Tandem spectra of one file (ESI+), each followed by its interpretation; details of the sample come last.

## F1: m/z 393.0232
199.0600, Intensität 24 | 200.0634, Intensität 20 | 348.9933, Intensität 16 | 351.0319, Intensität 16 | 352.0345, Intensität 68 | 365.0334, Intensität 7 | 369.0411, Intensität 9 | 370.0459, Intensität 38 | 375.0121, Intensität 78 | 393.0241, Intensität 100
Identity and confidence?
Losses from the precursor: H2O to 375.0121. Collision energy 10.

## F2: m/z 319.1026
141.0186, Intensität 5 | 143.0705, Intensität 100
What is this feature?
Likely formula C13H18O9 ([M+H]+, ion C13H19O9+). Estimated probability 0.86. Collision energy 20.
Chance of each structure for C13H18O9 [M+H]+: 0.11 CCC1OC(C)=C(OC2OC(C(=O)O)C(O)C(O)C2O)C1=O (in silico); 0.04 CC1=C(OC2OC(C(=O)O)C(O)C(O)C2O)C(=O)CC(C)O1 (in silico); 0.85 none of these
Fragment ions: 141.0186 = C6H5O4+; 143.0705 = C7H11O3+

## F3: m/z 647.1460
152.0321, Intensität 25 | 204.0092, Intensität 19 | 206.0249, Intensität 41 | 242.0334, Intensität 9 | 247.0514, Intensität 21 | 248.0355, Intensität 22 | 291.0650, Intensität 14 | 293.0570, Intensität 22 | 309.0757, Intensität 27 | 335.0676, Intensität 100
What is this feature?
Tentatively Acetaminophen mercapturate, CC(=O)Nc1ccc(O)c(SCC(NC(C)=O)C(=O)O)c1 (C13H16N2O5S, [2M+Na]+). Class: Carboxylic acids and derivatives. This ion alone may not settle the call. Estimated probability 0.65. Collision energy 40.

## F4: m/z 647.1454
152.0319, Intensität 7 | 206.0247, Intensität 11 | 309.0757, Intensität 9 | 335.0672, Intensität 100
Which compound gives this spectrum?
Tentatively Acetaminophen mercapturate, CC(=O)Nc1ccc(O)c(SCC(NC(C)=O)C(=O)O)c1 (C13H16N2O5S, [2M+Na]+). Class: Carboxylic acids and derivatives. This ion alone may not settle the call. Estimated probability 0.65. Collision energy 30.

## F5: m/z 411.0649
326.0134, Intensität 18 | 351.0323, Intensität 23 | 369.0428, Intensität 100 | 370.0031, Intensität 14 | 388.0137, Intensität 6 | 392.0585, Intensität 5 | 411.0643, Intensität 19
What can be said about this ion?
Tentative formulas, best first: C23H12ClN4O2+ (score 0.10, explains 60%). Collision energy 10.

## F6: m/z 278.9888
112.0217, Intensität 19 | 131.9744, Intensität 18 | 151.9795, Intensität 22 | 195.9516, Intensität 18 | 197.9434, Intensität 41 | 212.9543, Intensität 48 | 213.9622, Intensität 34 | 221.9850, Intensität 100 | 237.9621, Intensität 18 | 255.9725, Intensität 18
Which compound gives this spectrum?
Likely inorganic or metal-containing ion. Estimated probability 0.80. Collision energy 50.

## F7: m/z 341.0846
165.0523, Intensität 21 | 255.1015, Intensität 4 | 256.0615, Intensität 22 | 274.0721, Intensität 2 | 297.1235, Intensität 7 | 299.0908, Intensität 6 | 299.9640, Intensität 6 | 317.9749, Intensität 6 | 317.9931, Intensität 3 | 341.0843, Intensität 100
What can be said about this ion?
The ion is C13H18NaO9+. This scan alone may not settle the call. Collision energy 10.

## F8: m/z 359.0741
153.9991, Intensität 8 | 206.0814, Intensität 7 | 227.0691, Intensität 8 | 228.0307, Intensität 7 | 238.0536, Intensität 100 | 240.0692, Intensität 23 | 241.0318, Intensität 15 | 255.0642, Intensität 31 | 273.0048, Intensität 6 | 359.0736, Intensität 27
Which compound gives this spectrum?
Tentatively NC(CSSCC(NC(=O)Cc1ccccc1)C(=O)O)C(=O)O (C14H18N2O5S2, [M+H]+). Class: Carboxylic acids and derivatives. This scan alone may not settle the call. Estimated probability 0.52. Collision energy 20.
Chance of each structure for C14H18N2O5S2 [M+H]+: 0.52 NC(CSSCC(NC(=O)Cc1ccccc1)C(=O)O)C(=O)O; 0.48 none of these
Fragment ions: 153.9991 = C3H8NO2S2+; 206.0814 = C11H12NO3+; 227.0691 = C6H15N2O5S+; 238.0536 = C11H12NO3S+; 240.0692 = C11H14NO3S+; 241.0318 = C6H13N2O4S2+; 359.0736 = C14H19N2O5S2+ (precursor)

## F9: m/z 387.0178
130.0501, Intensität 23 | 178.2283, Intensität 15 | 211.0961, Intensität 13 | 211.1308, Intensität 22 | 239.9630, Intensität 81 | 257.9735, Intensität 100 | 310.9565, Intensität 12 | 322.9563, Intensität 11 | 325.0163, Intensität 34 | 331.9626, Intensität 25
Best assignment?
Fragments with one fitting formula: 130.0501 C5H8NO3+. Collision energy 20.

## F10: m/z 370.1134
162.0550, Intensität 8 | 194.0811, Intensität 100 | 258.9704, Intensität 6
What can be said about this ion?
Likely formula C16H19NO9 ([M+H]+, ion C16H20NO9+). Class: Organooxygen compounds. Estimated probability 0.83. Collision energy 25.
Fragment ions: 162.0550 = C9H8NO2+; 194.0811 = C10H12NO3+

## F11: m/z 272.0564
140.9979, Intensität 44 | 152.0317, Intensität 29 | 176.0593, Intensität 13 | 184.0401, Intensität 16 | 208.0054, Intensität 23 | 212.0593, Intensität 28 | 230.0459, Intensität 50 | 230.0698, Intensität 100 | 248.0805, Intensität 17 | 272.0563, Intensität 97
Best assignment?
Likely formula C9H15NO5S ([M+Na]+, ion C9H15NNaO5S+). Class: Carboxylic acids and derivatives. This ion alone may not settle the call. Estimated probability 0.93. Collision energy 30.
Fragment ions: 140.9979 = C4H6NaO2S+; 152.0317 = C5H7NNaO3+; 184.0401 = C6H11NNaO2S+ (loss of C3H4O3); 212.0593 = C6H14NO5S+ (loss of C3HNa); 230.0459 = C7H13NNaO4S+ (loss of C2H2O); 272.0563 = C9H15NNaO5S+ (precursor)

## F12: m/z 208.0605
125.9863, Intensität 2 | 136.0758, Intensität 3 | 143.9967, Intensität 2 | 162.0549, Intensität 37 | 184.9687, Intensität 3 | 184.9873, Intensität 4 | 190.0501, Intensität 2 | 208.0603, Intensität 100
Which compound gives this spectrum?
Likely formula C10H9NO4 ([M+H]+, ion C10H10NO4+). Estimated probability 0.86. Collision energy 10.
Fragment ions: 136.0758 = C8H10NO+ (loss of C2O3); 162.0549 = C9H8NO2+ (loss of CH2O2); 190.0501 = C10H8NO3+ (loss of H2O); 208.0603 = C10H10NO4+ (precursor)

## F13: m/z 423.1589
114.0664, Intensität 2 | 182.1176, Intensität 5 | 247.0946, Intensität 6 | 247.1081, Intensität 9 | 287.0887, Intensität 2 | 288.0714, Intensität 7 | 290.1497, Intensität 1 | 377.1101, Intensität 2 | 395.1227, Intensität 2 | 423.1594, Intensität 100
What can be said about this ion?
Fragments with one fitting formula: 114.0664 C4H8N3O+. Collision energy 15.

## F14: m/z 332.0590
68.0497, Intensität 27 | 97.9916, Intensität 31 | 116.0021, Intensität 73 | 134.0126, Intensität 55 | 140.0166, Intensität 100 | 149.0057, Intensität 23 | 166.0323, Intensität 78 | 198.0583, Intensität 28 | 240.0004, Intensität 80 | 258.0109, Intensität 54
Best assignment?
Fragments with one fitting formula: 68.0497 C4H6N+. Collision energy 60.

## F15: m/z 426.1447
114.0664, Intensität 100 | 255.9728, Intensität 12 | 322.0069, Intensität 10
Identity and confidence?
Fragments with one fitting formula: 114.0664 C4H8N3O+. Tentative formulas, best first: C17H24N5O6S+ (score 0.12, explains 55%). Collision energy 30.

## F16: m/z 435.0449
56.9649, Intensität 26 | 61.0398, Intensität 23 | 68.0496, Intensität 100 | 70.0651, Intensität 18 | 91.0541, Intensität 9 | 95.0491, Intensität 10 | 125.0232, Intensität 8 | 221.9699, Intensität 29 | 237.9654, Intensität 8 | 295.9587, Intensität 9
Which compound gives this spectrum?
Fragments with one fitting formula: 125.0232 C6H5O3+, 95.0491 C6H7O+, 91.0541 C7H7+, 70.0651 C4H8N+, 68.0496 C4H6N+. Commonly read as 70.0651 (proline immonium), though other structures fit. Collision energy 80.

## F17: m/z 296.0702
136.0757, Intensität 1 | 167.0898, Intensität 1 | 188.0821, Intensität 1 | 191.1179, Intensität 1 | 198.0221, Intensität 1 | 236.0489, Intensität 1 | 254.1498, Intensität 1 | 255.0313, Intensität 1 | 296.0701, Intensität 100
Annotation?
Tentatively Acetyl-sulfamethoxazole, CC(=O)Nc1ccc(S(=O)(=O)Nc2cc(C)on2)cc1 (C12H13N3O4S, [M+H]+). Class: Benzene and substituted derivatives. Estimated probability 0.64. Collision energy 10.
Chance of each structure for C12H13N3O4S [M+H]+: 0.64 Acetyl-sulfamethoxazole, CC(=O)Nc1ccc(S(=O)(=O)Nc2cc(C)on2)cc1; 0.36 none of these
Fragment ions: 136.0757 = C8H10NO+; 188.0821 = C10H10N3O+; 198.0221 = C8H8NO3S+ (loss of C4H6N2O); 236.0489 = C10H10N3O2S+ (loss of C2H4O2); 255.0313 = C9H9N3O4S+•; 296.0701 = C12H14N3O4S+ (precursor)

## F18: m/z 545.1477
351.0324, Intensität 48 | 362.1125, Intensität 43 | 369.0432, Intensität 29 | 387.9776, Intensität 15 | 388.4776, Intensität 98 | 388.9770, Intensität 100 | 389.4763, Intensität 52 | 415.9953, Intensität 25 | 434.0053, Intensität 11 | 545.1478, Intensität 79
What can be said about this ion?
Unassigned. Collision energy 20.

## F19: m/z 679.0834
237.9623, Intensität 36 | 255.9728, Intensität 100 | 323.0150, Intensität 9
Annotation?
Likely inorganic or metal-containing ion. Estimated probability 0.80. Collision energy 40.

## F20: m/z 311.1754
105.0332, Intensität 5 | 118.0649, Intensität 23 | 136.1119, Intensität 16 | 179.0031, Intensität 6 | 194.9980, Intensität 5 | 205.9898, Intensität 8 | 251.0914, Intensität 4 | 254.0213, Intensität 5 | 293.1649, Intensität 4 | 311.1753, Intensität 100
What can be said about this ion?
Tentative composition C19H23N2O2+. Estimated probability 0.80. Collision energy 30.
Fragment ions: 105.0332 = C7H5O+; 118.0649 = C8H8N+; 136.1119 = C9H14N+; 293.1649 = C19H21N2O+ (loss of H2O); 311.1753 = C19H23N2O2+ (precursor)

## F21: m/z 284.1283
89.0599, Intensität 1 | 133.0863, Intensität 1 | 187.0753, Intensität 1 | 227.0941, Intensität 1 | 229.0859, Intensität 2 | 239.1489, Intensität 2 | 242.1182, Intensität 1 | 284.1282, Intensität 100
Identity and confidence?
Tentative composition C17H18NO3+. Estimated probability 0.80. Collision energy 10.
Chance of each structure for C17H19NO4 [M+H-H2O]+: 0.30 Oxymorphone, CN1CCC23c4c5ccc(O)c4OC2C(=O)CCC3(O)C1C5; 0.07 Noroxycodone, COc1ccc2c3c1OC1C(=O)CCC4(O)C(C2)NCCC314; 0.63 none of these
Fragment ions: 187.0753 = C12H11O2+ (loss of C5H7NO); 227.0941 = C14H13NO2+•; 229.0859 = C14H13O3+ (loss of C3H5N); 242.1182 = C15H16NO2+ (loss of C2H2O); 284.1282 = C17H18NO3+ (precursor)

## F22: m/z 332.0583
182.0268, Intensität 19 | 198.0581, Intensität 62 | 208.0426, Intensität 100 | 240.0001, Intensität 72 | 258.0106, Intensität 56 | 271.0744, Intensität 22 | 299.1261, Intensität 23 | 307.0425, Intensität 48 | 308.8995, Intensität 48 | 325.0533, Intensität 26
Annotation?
Unassigned. Collision energy 25.

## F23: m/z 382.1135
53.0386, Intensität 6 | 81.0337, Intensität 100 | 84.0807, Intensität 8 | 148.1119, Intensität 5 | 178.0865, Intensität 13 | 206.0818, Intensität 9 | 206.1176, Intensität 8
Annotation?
Tentative formulas, best first: C17H20NO9+ (score 0.89, explains 87%). If C17H20NO9+: main product ions: 206.1176 C12H16NO2+, 206.0818 C11H12NO3+, 178.0865 C10H12NO2+, 81.0337 C5H5O+, 53.0386 C4H5+. Collision energy 60.

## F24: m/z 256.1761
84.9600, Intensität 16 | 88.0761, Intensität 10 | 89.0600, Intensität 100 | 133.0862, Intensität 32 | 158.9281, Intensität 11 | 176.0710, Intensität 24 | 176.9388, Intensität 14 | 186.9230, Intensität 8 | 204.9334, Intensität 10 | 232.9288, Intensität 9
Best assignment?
Tentative composition C10H26NO6+. Estimated probability 0.81. Collision energy 30.
Chance of each structure for C10H22O6 [M+NH4]+: 0.21 pentaethylene glycol, OCCOCCOCCOCCOCCO; 0.79 none of these
Fragment ions: 88.0761 = C4H10NO+; 89.0600 = C4H9O2+; 133.0862 = C6H13O3+

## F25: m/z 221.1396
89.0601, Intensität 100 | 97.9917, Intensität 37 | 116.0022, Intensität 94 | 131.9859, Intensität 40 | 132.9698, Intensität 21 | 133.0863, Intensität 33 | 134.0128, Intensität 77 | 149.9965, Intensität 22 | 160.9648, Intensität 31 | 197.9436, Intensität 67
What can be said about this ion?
Fragments with one fitting formula: 133.0863 C6H13O3+, 89.0601 C4H9O2+. Commonly read as 133.0863 (polyethylene glycol unit), 89.0601 (polyethylene glycol unit), though other structures fit. Collision energy 20.

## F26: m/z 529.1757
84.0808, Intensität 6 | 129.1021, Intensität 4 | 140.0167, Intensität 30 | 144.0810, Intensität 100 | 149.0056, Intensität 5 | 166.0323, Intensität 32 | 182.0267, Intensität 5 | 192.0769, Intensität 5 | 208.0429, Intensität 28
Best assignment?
Fragments with one fitting formula: 144.0810 C10H10N+, 84.0808 C5H10N+. Collision energy 60.

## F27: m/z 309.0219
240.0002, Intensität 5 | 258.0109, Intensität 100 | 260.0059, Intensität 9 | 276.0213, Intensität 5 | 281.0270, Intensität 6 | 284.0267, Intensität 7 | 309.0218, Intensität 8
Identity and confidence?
Likely metal adduct ion. Estimated probability 0.56. Collision energy 20.

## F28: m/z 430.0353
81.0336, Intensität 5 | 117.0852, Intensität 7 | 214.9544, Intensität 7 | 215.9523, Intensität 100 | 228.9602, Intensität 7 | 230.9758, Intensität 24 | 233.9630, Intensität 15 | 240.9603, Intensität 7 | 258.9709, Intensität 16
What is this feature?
Likely inorganic or metal-containing ion. Estimated probability 0.80. Collision energy 60.

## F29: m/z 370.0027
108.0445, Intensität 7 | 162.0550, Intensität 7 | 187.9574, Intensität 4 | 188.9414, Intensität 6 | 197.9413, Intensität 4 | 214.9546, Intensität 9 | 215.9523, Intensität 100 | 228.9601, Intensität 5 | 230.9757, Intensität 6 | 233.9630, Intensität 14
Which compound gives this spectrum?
Likely inorganic or metal-containing ion. Estimated probability 0.65. Collision energy 60.

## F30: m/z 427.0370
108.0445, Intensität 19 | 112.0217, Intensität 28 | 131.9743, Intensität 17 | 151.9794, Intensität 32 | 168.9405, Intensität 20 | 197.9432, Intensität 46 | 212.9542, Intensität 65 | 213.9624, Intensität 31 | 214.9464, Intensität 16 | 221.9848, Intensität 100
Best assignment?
Likely inorganic or metal-containing ion. Estimated probability 0.65. Collision energy 80.

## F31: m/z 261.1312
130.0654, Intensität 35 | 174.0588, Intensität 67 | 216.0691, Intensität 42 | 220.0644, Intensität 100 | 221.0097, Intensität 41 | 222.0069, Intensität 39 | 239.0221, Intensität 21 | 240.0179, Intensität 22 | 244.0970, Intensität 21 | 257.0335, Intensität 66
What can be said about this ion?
The ion is C10H22NaO6+. This ion alone may not settle the call. Much of the strong signal is not assigned to this ion. Collision energy 20.

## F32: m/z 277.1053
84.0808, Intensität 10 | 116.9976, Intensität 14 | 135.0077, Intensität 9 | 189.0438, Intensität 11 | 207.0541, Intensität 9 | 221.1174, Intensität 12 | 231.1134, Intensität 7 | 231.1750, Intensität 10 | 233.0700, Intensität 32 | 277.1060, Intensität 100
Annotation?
Fragments with one fitting formula: 84.0808 C5H10N+. Commonly read as 84.0808 (lysine or pipecolate immonium), though other structures fit. Collision energy 20.

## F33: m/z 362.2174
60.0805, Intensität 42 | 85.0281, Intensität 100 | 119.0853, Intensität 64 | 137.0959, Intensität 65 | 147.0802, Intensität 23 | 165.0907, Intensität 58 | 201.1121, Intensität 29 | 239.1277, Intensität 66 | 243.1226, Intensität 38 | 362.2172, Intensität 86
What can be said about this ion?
Probably CAR 10:1;O3, C17H31NO7, as [M+H]+. Estimated probability 0.75. Collision energy 30.
Fragment ions: 60.0805 = C3H10N+; 85.0281 = C4H5O2+; 119.0853 = C9H11+; 137.0959 = C9H13O+; 147.0802 = C10H11O+; 165.0907 = C10H13O2+; 201.1121 = C10H17O4+; 243.1226 = C12H19O5+; 362.2172 = C17H32NO7+ (precursor)

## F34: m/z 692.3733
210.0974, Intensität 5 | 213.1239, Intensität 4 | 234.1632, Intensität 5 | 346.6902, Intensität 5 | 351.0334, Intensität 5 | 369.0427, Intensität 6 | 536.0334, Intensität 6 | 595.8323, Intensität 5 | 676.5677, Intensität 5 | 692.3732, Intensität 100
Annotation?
The ion is C31H50N9O9+. This scan alone may not settle the call. Collision energy 10.

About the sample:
Organism listed for the study: Homo sapiens
Project: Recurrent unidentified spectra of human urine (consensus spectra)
